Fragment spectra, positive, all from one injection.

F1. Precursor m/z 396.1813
101.0606	10	C5H9O2+
105.0705	11	C8H9+
115.0758	10	C6H11O2+
119.0496	24	C8H7O+
121.0653	17
149.0600	13	C9H9O2+
161.0962	45	C11H13O+
162.0998	11
191.1068	8	C12H15O2+
209.1175	11	C12H17O3+
211.1124	10	C15H15O+
263.1066	35	C18H15O2+
308.1642	9	C20H22NO2+ (loss of C3H4O3)
318.1495	20	C21H20NO2+ (loss of C2H6O3)
336.1596	35	C21H22NO3+ (loss of C2H4O2)
364.1547	12	C22H22NO4+ (loss of CH4O)
377.0655	100
378.0688	29
Likely formula C23H25NO5 ([M+H]+, ion C23H26NO5+). A better scan would help confirm this. (p = 0.73). Elutes at 432 s.

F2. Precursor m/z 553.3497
76.0403	11	C2H6NO2+
115.0758	12	C6H11O2+
135.0808	35
173.0962	29	C12H13O+
209.1170	59	C12H17O3+
227.1429	13	C16H19O+
319.2427	25
335.2375	20
337.2527	59
338.2557	21
412.2848	100	C26H38NO3+
413.2880	31
428.2805	15	C26H38NO4+
482.3262	17	C27H46O7+•
500.3370	62	C27H48O8+•
501.3402	19
518.3472	53
519.3510	20
Tentative composition C29H49N2O8+. Another ion of the same compound would help confirm this. (p = 0.51). Elutes at 432 s.

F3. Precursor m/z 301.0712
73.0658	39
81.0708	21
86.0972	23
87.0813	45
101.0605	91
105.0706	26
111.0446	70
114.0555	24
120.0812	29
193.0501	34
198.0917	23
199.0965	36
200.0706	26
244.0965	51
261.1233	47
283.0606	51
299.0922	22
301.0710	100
Tentative formulas, best first: C14H15ClN2NaO2+ 0.09. Losses from the precursor: H2O to 283.0606. Small ions: 120.0812 C8H10N+, 114.0555 C5H8NO2+, 111.0446 C6H7O2+, 105.0706 C8H9+, 101.0605 C5H9O2+, 87.0813 C5H11O+, 86.0972 C5H12N+, 81.0708 C6H9+, 73.0658 C4H9O+. Possible markers: 120.0812 (phenylalanine immonium), 86.0972 (leucine or isoleucine immonium). Elutes at 432 s.

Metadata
Organism: Fusarium fujikuroi
MS platform: Q Exactive
Study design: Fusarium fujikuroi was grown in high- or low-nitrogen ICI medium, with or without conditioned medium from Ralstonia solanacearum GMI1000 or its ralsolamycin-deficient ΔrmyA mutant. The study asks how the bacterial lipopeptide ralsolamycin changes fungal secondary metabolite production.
Treatment: conditioned medium of R. solanacearum GMI1000 (ralsolamycin producer)
Material: culture extract
Medium: low-nitrogen ICI medium (6 mM NH4NO3)
Project: Fusarium
